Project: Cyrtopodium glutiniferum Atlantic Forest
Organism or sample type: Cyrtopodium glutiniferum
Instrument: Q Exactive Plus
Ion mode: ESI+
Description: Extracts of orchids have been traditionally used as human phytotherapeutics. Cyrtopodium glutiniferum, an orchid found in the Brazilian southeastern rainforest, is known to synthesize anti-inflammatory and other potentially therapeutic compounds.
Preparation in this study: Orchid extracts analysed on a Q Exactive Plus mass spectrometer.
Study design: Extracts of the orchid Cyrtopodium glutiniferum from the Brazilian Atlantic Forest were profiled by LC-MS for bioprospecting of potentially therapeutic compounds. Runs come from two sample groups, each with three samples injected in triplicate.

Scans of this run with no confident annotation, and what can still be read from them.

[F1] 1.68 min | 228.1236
	70.0660   51 = C4H8N+
	105.0706   41 = C8H9+
	122.0969   29 = C8H12N+
	127.0394   38 = C6H7O3+
	133.0653   31 = C9H9O+ (loss of C2H9NO3)
	142.0869   35 = C7H12NO2+ (loss of C4H6O2)
	151.0757   100 = C9H11O2+ (loss of C2H7NO2)
	151.0872   69
	153.0551   30 = C8H9O3+ (loss of C3H9NO)
	168.1022   26 = C9H14NO2+ (loss of C2H4O2)
	193.0978   31
	197.0452   28
	210.1128   32 = C11H16NO3+ (loss of H2O)
	228.1237   40 = precursor
Interpretation: Ion C11H18NO4+, likely [M+H]+ of C11H17NO4; structure open. (p = 0.88)

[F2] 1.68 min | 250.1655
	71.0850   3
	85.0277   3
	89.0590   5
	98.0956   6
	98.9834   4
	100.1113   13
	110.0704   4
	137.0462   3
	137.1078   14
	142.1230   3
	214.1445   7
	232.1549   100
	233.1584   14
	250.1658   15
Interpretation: Neutral losses: H2O to 232.1549. Ranked ion formulas (unconfirmed): C11H24NO5+ (score 0.85, explains 37%). Top candidate: [M+H]+ of C11H23NO5. Under C11H24NO5+: peaks explained: 232.1549 C11H22NO4+, 214.1445 C11H20NO3+. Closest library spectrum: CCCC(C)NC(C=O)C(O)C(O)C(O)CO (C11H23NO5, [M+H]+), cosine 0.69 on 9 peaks; too weak to name it.

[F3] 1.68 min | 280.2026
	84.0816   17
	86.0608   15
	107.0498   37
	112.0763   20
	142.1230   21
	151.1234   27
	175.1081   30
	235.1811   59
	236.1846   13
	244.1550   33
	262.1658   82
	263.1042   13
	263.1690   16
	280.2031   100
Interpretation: Neutral losses: CH3NO to 235.1811. Low-mass fragments fit 151.1234 C9H15N2+, 142.1230 C8H16NO+, 112.0763 C6H10NO+, 107.0498 C7H7O+, 86.0608 C4H8NO+, 84.0816 C5H10N+. Possible markers: 84.0816 (lysine or pipecolate immonium).

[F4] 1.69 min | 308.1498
	70.0660   6 = C4H8N+
	84.0815   7 = C5H10N+
	107.0498   100 = C7H7O+
	108.0531   8
	113.0718   7
	126.0555   20 = C6H8NO2+
	138.0919   22 = C8H12NO+
	156.1022   19 = C8H14NO2+
	167.0709   6 = C9H11O3+
	184.0975   94 = C9H14NO3+
	185.1010   11
	202.1080   68 = C9H16NO4+
	290.1387   15
	308.1518   43 = precursor
Interpretation: Ion C16H22NO5+, likely [M+H]+ of C16H21NO5; structure open. (p = 0.71)

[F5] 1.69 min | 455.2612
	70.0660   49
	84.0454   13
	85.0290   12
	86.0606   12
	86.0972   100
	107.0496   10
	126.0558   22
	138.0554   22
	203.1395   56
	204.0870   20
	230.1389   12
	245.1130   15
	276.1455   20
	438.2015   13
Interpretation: Low-mass fragments fit 138.0554 C7H8NO2+, 126.0558 C6H8NO2+, 107.0496 C7H7O+, 86.0972 C5H12N+, 86.0606 C4H8NO+, 85.0290 C4H5O2+. Possible markers: 86.0972 (leucine or isoleucine immonium).

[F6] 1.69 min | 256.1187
	70.0660   100 = C4H8N+
	84.0816   38 = C5H10N+
	87.0448   14 = C4H7O2+
	112.0764   12 = C6H10NO+
	112.0876   42
	125.0239   12 = C6H5O3+
	126.0555   13 = C6H8NO2+
	137.1078   25
	154.0867   13 = C8H12NO2+
	210.1124   15
	238.1053   18
	239.1042   13
	239.1414   12
	256.1187   41 = precursor
Interpretation: Best ion formula, uncertain: C12H18NO5+. (p = 0.85)

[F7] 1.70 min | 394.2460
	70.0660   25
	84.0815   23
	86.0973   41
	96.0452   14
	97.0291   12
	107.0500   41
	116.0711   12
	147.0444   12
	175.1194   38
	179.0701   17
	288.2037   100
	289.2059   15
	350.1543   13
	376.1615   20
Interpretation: Low-mass fragments fit 116.0711 C5H10NO2+, 107.0500 C7H7O+, 97.0291 C5H5O2+, 96.0452 C5H6NO+, 86.0973 C5H12N+, 84.0815 C5H10N+. Possible markers: 86.0973 (leucine or isoleucine immonium), 84.0815 (lysine or pipecolate immonium).

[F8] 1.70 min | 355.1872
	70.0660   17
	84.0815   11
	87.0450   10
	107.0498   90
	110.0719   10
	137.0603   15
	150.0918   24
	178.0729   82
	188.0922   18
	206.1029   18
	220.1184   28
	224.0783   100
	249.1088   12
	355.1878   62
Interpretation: Low-mass fragments fit 150.0918 C9H12NO+, 110.0719 C5H8N3+, 107.0498 C7H7O+, 87.0450 C4H7O2+, 84.0815 C5H10N+.

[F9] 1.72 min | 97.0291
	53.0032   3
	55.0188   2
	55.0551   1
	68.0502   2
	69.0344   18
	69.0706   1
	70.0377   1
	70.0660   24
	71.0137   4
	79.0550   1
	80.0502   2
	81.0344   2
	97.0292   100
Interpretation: Neutral losses: CO to 69.0344. Low-mass fragments fit 81.0344 C5H5O+.

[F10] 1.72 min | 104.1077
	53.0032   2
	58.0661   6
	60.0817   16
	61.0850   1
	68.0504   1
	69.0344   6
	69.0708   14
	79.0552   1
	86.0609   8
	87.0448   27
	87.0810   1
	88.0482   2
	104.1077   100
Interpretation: Ion formula C5H14NO+; adduct and structure open.

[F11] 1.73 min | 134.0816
	56.0504   16 = C3H6N+ (loss of C2H6O3)
	60.0453   7 = C2H6NO+ (loss of C3H6O2)
	70.0660   7 = C4H8N+ (loss of CH2O2 + H2O)
	74.0609   100 = C3H8NO+ (loss of C2H4O2)
	79.0551   13
	80.0503   12 = C5H6N+ (loss of 3 H2O)
	88.0765   9 = C4H10NO+ (loss of CH2O2)
	98.0608   11 = C5H8NO+ (loss of 2 H2O)
	102.0557   13 = C4H8NO2+ (loss of CH4O)
	106.0658   7
	107.0501   12
	107.0611   44
	116.0712   16 = C5H10NO2+ (loss of H2O)
	134.0813   13 = precursor
Interpretation: Ion C5H12NO3+, likely [M+H]+ of C5H11NO3; structure open. (p = 0.85)

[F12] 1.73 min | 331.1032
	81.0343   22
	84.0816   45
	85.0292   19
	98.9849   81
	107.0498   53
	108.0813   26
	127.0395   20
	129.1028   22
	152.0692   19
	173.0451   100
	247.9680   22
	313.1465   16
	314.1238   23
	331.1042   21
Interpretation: Low-mass fragments fit 173.0451 C7H9O5+, 129.1028 C6H13N2O+, 127.0395 C6H7O3+, 108.0813 C7H10N+, 107.0498 C7H7O+, 85.0292 C4H5O2+, 84.0816 C5H10N+, 81.0343 C5H5O+. Possible markers: 84.0816 (lysine or pipecolate immonium).

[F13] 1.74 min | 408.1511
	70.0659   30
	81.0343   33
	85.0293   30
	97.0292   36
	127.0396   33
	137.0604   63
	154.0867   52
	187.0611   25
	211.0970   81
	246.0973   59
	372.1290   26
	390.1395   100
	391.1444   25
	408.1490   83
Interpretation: Low-mass fragments fit 154.0867 C8H12NO2+, 137.0604 C8H9O2+, 127.0396 C6H7O3+, 97.0292 C5H5O2+, 85.0293 C4H5O2+, 81.0343 C5H5O+, 70.0659 C4H8N+. Possible markers: 70.0659 (proline immonium).

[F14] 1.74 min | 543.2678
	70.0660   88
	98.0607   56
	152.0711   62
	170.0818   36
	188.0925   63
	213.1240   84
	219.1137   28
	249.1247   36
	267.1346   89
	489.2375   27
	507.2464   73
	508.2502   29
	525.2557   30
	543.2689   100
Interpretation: Neutral losses: 3 H2O to 489.2375. Low-mass fragments fit 170.0818 C8H12NO3+, 152.0711 C8H10NO2+, 98.0607 C5H8NO+.

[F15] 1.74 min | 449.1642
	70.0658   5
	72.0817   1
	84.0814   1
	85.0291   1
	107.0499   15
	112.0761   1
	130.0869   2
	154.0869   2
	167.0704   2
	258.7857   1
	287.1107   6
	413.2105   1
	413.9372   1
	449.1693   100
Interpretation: Neutral losses: C6H10O5 to 287.1107. Low-mass fragments fit 154.0869 C8H12NO2+, 130.0869 C6H12NO2+, 112.0761 C6H10NO+, 107.0499 C7H7O+, 85.0291 C4H5O2+, 84.0814 C5H10N+, 70.0658 C4H8N+. Possible markers: 70.0658 (proline immonium).

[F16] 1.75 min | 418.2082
	70.0658   3
	71.0863   3
	86.0971   3
	107.0497   2
	120.0812   4
	121.0657   5 = C8H9O+
	133.0526   7
	148.0761   100 = C9H10NO+
	149.0236   4
	149.0607   7 = C9H9O2+
	149.0797   11
	166.0869   74 = C9H12NO2+
	167.0900   9
Interpretation: Best ion formula, uncertain: C19H32NO9+. (p = 0.81)

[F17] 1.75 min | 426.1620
	69.0343   13 = C4H5O+
	70.0659   42
	73.0290   12 = C3H5O2+
	84.0814   12
	85.0291   51 = C4H5O2+
	97.0291   34 = C5H5O2+
	109.0288   13 = C6H5O2+
	127.0394   41 = C6H7O3+
	145.0497   25 = C6H9O4+
	156.0769   13
	246.0968   24
	276.1456   10 = C12H22NO6+
	390.1404   100
	408.1515   28 = C16H26NO11+ (loss of H2O)
Interpretation: Best ion formula, uncertain: C16H28NO12+. (p = 0.84)

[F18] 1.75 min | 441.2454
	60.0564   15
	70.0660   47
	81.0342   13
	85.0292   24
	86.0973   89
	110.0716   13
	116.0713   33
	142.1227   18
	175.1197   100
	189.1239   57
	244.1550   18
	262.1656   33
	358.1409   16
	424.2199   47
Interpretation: Neutral losses: NH3 to 424.2199. Low-mass fragments fit 116.0713 C5H10NO2+, 110.0716 C5H8N3+, 86.0973 C5H12N+, 85.0292 C4H5O2+, 81.0342 C5H5O+. Possible markers: 86.0973 (leucine or isoleucine immonium).

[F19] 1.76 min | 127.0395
	69.0343   11 = C4H5O+ (loss of C2H2O2)
	71.0501   2 = C4H7O+ (loss of C2O2)
	81.0343   9 = C5H5O+ (loss of CH2O2)
	82.0659   12
	83.0499   2 = C5H7O+ (loss of CO2)
	85.0291   2 = C4H5O2+ (loss of C2H2O)
	86.0609   3
	97.0293   2 = C5H5O2+ (loss of CH2O)
	99.0447   3 = C5H7O2+ (loss of CO)
	100.0763   5
	109.0291   6 = C6H5O2+ (loss of H2O)
	109.0484   5
	110.0607   5
	127.0396   100 = precursor
Interpretation: Ion formula C6H7O3+; adduct and structure open. (p = 1.00)

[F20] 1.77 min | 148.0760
	65.0395   4 = C5H5+ (loss of C4H5NO)
	84.0451   4 = C4H6NO+ (loss of C5H4)
	85.0655   22
	102.0921   4
	105.0341   8 = C7H5O+ (loss of C2H5N)
	106.0659   4 = C7H8N+ (loss of C2H2O)
	108.0450   24 = C6H6NO+ (loss of C3H4)
	120.0812   4 = C8H10N+ (loss of CO)
	121.0290   17
	121.0653   13 = C8H9O+ (loss of HCN)
	126.0555   30
	133.0527   22 = C8H7NO+•
	134.0560   3
	148.0761   100 = precursor
Interpretation: Ion formula C9H10NO+; adduct and structure open. (p = 0.97)

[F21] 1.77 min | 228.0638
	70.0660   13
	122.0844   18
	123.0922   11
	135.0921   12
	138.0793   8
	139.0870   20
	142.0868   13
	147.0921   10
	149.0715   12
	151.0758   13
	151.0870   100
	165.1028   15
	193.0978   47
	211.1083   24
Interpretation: Low-mass fragments fit 151.0870 C8H11N2O+, 149.0715 C8H9N2O+, 139.0870 C7H11N2O+, 123.0922 C7H11N2+, 70.0660 C4H8N+.

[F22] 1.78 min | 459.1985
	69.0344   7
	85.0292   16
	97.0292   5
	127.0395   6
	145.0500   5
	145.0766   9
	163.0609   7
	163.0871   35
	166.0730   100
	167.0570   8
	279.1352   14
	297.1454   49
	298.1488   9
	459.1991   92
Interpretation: Neutral losses: C6H10O5 to 297.1454, C6H12O6 to 279.1352. Ranked ion formulas (unconfirmed): C21H27N6O6+ (score 0.67, explains 91%). Top candidate: [M+H]+ of C21H26N6O6. Under C21H27N6O6+: main product ions: 297.1454 C14H21N2O5+, 279.1352 C14H19N2O4+, 167.0570 C6H7N4O2+, 166.0730 C6H8N5O+, 163.0871 C9H11N2O+, 163.0609 C6H11O5+, 145.0766 C9H9N2+, 145.0500 C6H9O4+, 127.0395 C6H7O3+, 97.0292 C5H5O2+, 85.0292 C4H5O2+, 69.0344 C4H5O+.

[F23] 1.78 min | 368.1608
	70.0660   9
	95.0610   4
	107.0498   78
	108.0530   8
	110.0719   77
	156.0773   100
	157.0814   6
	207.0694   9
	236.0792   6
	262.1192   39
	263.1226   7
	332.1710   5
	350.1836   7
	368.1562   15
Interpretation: Low-mass fragments fit 156.0773 C6H10N3O2+, 110.0719 C5H8N3+, 107.0498 C7H7O+. Possible markers: 110.0719 (histidine immonium). Ranked ion formulas (unconfirmed): C20H22N3O4+ (score 0.31, explains 60%).

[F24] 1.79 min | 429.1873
	84.0452   12 = C4H6NO+
	85.0292   18 = C4H5O2+
	89.0605   15 = C4H9O2+
	107.0496   8 = C7H7O+
	121.0654   100 = C8H9O+
	122.0686   9
	130.0505   12 = C5H8NO3+
	136.0623   16
	138.0917   15 = C8H12NO+
	145.0499   10 = C6H9O4+
	250.1084   13 = C13H16NO4+
	267.1345   29 = C13H19N2O4+
	298.1154   9 = C10H20NO9+
	429.1877   45 = precursor
Interpretation: Ion C19H29N2O9+, likely [M+H]+ of C19H28N2O9; structure open. A better scan would help confirm this. (p = 0.89)

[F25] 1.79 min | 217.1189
	71.0500   6 = C4H7O+
	83.0612   14 = C4H7N2+
	84.0452   39 = C4H6NO+
	84.0816   7 = C5H10N+
	88.0765   14 = C4H10NO+
	95.0612   7 = C5H7N2+
	101.0717   8 = C4H9N2O+
	126.0920   8 = C7H12NO+ (loss of C2H5NO3)
	129.0665   25 = C5H9N2O2+ (loss of C4H8O2)
	130.0505   100 = C5H8NO3+ (loss of C4H9NO)
	131.0541   7
	147.0769   20 = C5H11N2O3+ (loss of C4H6O)
	174.1032   14
	200.0925   5 = C9H14NO4+ (loss of NH3)
Interpretation: [M+H]+ of C9H16N2O4; a weak lead is butyrylglutamine, CCCC(=O)NC(CCC(N)=O)C(=O)O or something close to it. Class: Carboxylic acids and derivatives. (p = 0.58).
Possible structures for C9H16N2O4 [M+H]+ (probability): 0.19 butyrylglutamine, CCCC(=O)NC(CCC(N)=O)C(=O)O; 0.81 not listed

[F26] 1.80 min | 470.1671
	70.0659   6 = C4H8N+
	85.0291   5 = C4H5O2+
	111.0448   5 = C6H7O2+
	137.0235   5 = C7H5O3+
	213.0794   5
	228.1026   17 = C14H14NO2+
	246.1133   79 = C14H16NO3+
	247.1168   15
	272.0926   12 = C15H14NO4+
	290.1034   41 = C15H16NO5+
	291.1068   10
	452.1557   15
	453.1580   7
	470.1672   100 = precursor
Interpretation: Ion C21H28NO11+, likely [M+H]+ of C21H27NO11; structure open. (p = 0.77)

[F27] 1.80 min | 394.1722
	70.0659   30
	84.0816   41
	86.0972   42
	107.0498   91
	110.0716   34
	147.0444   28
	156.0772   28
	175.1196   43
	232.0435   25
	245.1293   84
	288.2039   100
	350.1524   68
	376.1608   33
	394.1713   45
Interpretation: Neutral losses: C12H20O10 to 70.0659. Low-mass fragments fit 156.0772 C6H10N3O2+, 110.0716 C5H8N3+, 107.0498 C7H7O+, 86.0972 C5H12N+, 84.0816 C5H10N+, 70.0659 C4H8N+. Possible markers: 110.0716 (histidine immonium), 86.0972 (leucine or isoleucine immonium), 84.0816 (lysine or pipecolate immonium).

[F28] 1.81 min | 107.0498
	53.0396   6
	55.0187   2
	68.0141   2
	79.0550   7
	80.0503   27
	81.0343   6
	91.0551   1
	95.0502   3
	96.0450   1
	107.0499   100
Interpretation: Ion formula C7H7O+; adduct and structure open.

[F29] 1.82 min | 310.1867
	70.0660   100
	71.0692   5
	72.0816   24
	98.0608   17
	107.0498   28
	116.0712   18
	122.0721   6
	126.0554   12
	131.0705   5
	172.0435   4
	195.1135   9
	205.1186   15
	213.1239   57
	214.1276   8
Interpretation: Low-mass fragments fit 122.0721 C6H8N3+, 116.0712 C5H10NO2+, 107.0498 C7H7O+, 98.0608 C5H8NO+, 72.0816 C4H10N+, 70.0660 C4H8N+. Possible markers: 70.0660 (proline immonium).
